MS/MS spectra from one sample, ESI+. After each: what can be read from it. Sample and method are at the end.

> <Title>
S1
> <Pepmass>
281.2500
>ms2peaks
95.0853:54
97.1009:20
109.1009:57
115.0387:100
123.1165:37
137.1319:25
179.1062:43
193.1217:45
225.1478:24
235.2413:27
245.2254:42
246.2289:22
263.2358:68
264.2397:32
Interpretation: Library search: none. No formula scored well. It comes off at 16.1 min.

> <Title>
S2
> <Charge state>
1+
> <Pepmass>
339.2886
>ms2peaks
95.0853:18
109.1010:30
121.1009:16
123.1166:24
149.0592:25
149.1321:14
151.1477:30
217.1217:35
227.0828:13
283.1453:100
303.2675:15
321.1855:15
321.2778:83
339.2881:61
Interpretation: Composition C21H39O3+; not identified further. (p = 0.99). It comes off at 16.4 min.

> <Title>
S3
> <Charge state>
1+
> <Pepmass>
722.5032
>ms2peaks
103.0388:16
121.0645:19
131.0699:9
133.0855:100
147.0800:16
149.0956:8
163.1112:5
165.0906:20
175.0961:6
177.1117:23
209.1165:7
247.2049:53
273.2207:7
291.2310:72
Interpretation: [M+NH4]+ of C37H68O12; a weak lead is CCCCCCCCCc1ccc(OCCOCCOCCOCCOCCOCCOCCOCCOCCOCCOCCO)cc1 or something close to it. Likely class: Phenol ethers. (p = 0.53). It comes off at 15.6 min.
Ranked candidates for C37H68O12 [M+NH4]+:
- CCCCCCCCCc1ccc(OCCOCCOCCOCCOCCOCCOCCOCCOCCOCCOCCO)cc1 (28%)
- CCCCCCC(C)(C)c1ccc(OCCOCCOCCOCCOCCOCCOCCOCCOCCOCCOCCO)cc1 (5%)
- CCC(C)CCC(CC)c1ccc(OCCOCCOCCOCCOCCOCCOCCOCCOCCOCCOCCO)cc1 (5%)
- CCCCCC(C)(CC)c1ccc(OCCOCCOCCOCCOCCOCCOCCOCCOCCOCCOCCO)cc1 (4%)
- not listed (58%)

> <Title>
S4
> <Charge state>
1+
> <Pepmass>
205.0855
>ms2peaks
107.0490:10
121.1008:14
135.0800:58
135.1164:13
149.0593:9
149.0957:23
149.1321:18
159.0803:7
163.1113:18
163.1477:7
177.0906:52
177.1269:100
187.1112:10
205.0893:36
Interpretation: Best ion formula, uncertain: C12H13O3+. (p = 0.71). It comes off at 15.8 min.

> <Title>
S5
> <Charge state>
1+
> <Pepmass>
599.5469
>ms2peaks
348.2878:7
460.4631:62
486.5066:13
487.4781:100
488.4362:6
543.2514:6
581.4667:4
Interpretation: Best ion formula, uncertain: C35H67N8+. This scan alone may not settle the call. It comes off at 15.5 min.

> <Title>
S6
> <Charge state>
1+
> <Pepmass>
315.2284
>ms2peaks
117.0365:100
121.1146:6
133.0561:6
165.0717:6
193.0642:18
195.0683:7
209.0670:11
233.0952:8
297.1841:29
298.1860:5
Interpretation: Best ion formula, uncertain: C19H32NaO2+. This ion alone may not settle the call. Some main peaks are unassigned, so the spectrum may be mixed. It comes off at 17.0 min.

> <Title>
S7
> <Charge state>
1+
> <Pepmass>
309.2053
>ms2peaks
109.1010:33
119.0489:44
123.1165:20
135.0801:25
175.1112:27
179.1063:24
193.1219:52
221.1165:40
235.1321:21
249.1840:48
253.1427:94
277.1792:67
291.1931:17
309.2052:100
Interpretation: Best ion formula, uncertain: C18H29O4+. This scan alone may not settle the call. (p = 0.86). It comes off at 16.5 min.

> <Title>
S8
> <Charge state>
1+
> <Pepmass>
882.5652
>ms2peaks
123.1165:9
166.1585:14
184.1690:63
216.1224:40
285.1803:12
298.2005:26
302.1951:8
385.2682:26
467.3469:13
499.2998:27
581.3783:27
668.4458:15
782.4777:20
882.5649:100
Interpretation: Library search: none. No formula scored well. By mass alone: 166.1585 C11H20N+, 123.1165 C9H15+. It comes off at 16.7 min.

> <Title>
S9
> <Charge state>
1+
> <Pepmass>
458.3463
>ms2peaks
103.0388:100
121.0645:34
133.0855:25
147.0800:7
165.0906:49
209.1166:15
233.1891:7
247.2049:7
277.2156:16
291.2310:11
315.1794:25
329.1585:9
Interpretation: [M+NH4]+ of C25H44O6; a weak lead is CCCCCCC(C)(C)c1ccc(OCCOCCOCCOCCOCCO)cc1 or something close to it. Likely class: Benzene and substituted derivatives. (p = 0.51). It comes off at 16.7 min.
Ranked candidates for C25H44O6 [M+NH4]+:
- CCCCCCC(C)(C)c1ccc(OCCOCCOCCOCCOCCO)cc1 (27%)
- CCCCCCCCCc1ccc(OCCOCCOCCOCCOCCO)cc1 (16%)
- not listed (57%)

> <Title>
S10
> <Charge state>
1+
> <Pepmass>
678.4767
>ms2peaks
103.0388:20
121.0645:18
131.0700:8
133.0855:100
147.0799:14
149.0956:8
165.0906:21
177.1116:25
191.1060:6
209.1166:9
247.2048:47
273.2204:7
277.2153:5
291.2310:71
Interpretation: [M+NH4]+ of C35H64O11; a weak lead is CCCCCCCCCc1ccc(OCCOCCOCCOCCOCCOCCOCCOCCOCCOCCO)cc1 or something close to it. Likely class: Phenol ethers. (p = 0.53). It comes off at 15.9 min.
Ranked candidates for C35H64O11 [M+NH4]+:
- CCCCCCCCCc1ccc(OCCOCCOCCOCCOCCOCCOCCOCCOCCOCCO)cc1 (22%)
- CC(C)CC(C)CC(C)c1ccc(OCCOCCOCCOCCOCCOCCOCCOCCOCCOCCO)cc1 (6%)
- CCC(C)CCC(CC)c1ccc(OCCOCCOCCOCCOCCOCCOCCOCCOCCOCCO)cc1 (6%)
- CCCCCCC(C)(C)c1ccc(OCCOCCOCCOCCOCCOCCOCCOCCOCCOCCO)cc1 (4%)
- CC(C)CCCCCCc1ccc(OCCOCCOCCOCCOCCOCCOCCOCCOCCOCCO)cc1 (3%)
- not listed (59%)

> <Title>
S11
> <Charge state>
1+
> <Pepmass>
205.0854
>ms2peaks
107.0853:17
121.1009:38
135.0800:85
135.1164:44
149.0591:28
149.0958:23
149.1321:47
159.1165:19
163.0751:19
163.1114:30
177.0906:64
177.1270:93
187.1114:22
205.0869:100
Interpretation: Composition C12H13O3+; not identified further. It comes off at 16.9 min.

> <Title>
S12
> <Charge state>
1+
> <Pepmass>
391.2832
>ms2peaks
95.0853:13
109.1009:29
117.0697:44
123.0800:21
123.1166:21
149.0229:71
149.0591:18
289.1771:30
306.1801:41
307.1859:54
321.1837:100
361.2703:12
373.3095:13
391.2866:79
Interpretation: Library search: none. No formula scored well. By mass alone: 123.1166 C9H15+, 117.0697 C9H9+, 109.1009 C8H13+, 95.0853 C7H11+. It comes off at 16.3 min.

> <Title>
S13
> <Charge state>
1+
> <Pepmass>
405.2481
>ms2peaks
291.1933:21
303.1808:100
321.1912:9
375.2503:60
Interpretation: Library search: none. Tentative formulas, best first: C21H33N4O4+ 0.11. It comes off at 15.6 min.

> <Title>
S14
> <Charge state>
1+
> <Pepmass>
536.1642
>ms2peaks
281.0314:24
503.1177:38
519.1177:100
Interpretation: Reads as siloxane background ion. This scan alone may not settle the call. (p = 0.93). It comes off at 15.5 min.

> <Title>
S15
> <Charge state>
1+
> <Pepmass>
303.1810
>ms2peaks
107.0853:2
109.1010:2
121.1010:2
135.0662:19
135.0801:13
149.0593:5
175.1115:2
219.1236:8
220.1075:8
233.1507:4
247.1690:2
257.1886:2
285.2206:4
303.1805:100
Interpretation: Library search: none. Tentative formulas, best first: C16H23N4O2+ 0.17. By mass alone: 121.1010 C9H13+, 109.1010 C8H13+, 107.0853 C8H11+. It comes off at 15.9 min.

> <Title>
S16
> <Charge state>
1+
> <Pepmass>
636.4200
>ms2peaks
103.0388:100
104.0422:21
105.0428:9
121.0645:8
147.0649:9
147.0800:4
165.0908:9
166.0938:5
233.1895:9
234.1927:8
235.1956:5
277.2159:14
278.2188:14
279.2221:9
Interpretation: Best ion formula, uncertain: C32H60NO11+. The selected precursor is its M+2 isotope peak. (p = 0.54). It comes off at 15.4 min.

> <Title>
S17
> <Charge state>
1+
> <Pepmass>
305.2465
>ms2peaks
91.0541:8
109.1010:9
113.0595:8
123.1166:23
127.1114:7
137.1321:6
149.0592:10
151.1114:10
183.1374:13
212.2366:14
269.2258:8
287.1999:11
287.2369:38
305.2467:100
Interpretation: Likely formula C20H32O2 ([M+H]+, ion C20H33O2+). (p = 0.83). It comes off at 16.7 min.

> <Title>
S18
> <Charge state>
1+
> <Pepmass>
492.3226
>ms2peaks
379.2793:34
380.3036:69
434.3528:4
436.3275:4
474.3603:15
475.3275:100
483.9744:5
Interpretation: Best ion formula, uncertain: C28H47NO4P+. This ion alone may not settle the call. Some main peaks are unassigned, so the spectrum may be mixed. It comes off at 16.9 min.

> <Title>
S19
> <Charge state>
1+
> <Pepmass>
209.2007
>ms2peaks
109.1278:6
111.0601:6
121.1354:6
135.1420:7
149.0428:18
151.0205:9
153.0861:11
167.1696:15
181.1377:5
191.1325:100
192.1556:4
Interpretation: Composition C13H25N2+; not identified further. This scan alone may not settle the call. Some main peaks are unassigned, so the spectrum may be mixed. It comes off at 16.9 min.

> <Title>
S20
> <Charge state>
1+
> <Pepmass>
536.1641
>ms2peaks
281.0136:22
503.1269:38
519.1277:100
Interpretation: Reads as siloxane background ion. This scan alone may not settle the call. (p = 0.93). It comes off at 16.6 min.

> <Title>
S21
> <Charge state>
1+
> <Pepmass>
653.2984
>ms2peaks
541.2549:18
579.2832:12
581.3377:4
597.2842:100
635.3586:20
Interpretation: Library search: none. No formula scored well. It comes off at 16.1 min.

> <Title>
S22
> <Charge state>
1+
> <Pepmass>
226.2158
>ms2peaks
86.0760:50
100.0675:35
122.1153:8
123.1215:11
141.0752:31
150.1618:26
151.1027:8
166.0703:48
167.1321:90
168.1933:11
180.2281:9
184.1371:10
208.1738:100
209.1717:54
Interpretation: Best ion formula, uncertain: C14H28NO+. This scan alone may not settle the call. Some main peaks are unassigned, so the spectrum may be mixed. It comes off at 16.3 min.

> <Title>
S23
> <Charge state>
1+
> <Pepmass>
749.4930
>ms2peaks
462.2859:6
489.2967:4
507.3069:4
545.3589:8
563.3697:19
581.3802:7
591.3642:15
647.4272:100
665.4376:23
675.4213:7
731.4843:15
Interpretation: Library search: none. Tentative formulas, best first: C44H70NaO8+ 0.62; C41H69N2O10+ 0.22. If right, neutral C44H70O8, [M+Na]+. Losses from the precursor: H2O to 731.4843. It comes off at 15.7 min.

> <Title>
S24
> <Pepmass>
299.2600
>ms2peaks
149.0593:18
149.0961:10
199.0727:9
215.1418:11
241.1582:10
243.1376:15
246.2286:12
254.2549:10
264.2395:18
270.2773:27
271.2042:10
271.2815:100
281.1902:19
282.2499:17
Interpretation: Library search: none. No formula scored well. It comes off at 15.5 min.

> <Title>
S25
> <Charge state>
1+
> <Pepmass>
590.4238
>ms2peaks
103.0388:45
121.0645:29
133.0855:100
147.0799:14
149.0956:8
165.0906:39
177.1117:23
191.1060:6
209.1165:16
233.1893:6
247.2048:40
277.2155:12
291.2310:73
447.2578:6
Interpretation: [M+NH4]+ of C31H56O9; a weak lead is CCCCCCCCCc1ccc(OCCOCCOCCOCCOCCOCCOCCOCCO)cc1 or something close to it. (p = 0.52). It comes off at 16.6 min.
Ranked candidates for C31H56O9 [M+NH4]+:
- CCCCCCCCCc1ccc(OCCOCCOCCOCCOCCOCCOCCOCCO)cc1 (17%)
- CCCCCCC(C)(C)c1ccc(OCCOCCOCCOCCOCCOCCOCCOCCO)cc1 (11%)
- not listed (72%)

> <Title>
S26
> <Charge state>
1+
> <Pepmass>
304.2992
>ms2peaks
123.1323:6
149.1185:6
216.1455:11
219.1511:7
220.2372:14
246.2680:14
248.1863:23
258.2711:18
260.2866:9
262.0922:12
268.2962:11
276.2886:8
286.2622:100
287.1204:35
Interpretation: Best ion formula, uncertain: C21H38N+. This scan alone may not settle the call. Some main peaks are unassigned, so the spectrum may be mixed. It comes off at 15.6 min.

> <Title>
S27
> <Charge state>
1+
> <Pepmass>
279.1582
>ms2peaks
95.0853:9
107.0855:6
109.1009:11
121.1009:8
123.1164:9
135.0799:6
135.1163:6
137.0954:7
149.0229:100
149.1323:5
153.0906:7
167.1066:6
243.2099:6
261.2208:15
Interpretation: Likely formula C16H22O4 ([M+H]+, ion C16H23O4+). Likely class: Benzene and substituted derivatives. (p = 0.96). It comes off at 16.2 min.
Ranked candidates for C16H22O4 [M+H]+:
- Dibutyl phthalate, CCCCOC(=O)c1ccccc1C(=O)OCCCC (20%)
- Diisobutyl phthalate, CC(C)COC(=O)c1ccccc1C(=O)OCC(C)C (11%)
- MEHP, CCCCC(CC)COC(=O)c1ccccc1C(=O)O (6%)
- Octyl hydrogen phthalate, CCCCCCCCOC(=O)c1ccccc1C(=O)O (4%)
- not listed (59%)

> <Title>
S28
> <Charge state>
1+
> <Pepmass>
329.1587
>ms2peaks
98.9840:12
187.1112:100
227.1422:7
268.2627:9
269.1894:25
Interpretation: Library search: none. Tentative formulas, best first: C17H21N4O3+ 0.16. It comes off at 16.4 min.

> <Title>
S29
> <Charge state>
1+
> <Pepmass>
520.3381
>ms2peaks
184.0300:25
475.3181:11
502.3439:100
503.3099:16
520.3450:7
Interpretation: Composition C26H51NO7P+; not identified further. This scan alone may not settle the call. Some main peaks are unassigned, so the spectrum may be mixed. It comes off at 17.0 min.

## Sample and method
Organism: Homo sapiens
Instrument: LTQ Orbitrap Velos
Study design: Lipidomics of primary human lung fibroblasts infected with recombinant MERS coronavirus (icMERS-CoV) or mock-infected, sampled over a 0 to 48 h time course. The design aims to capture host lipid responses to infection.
Sample: treatment: mock infection (control); method: lipidomics LC-MS/MS, HSST3 column, positive mode; time: 0 h; material: primary lung fibroblasts
Title: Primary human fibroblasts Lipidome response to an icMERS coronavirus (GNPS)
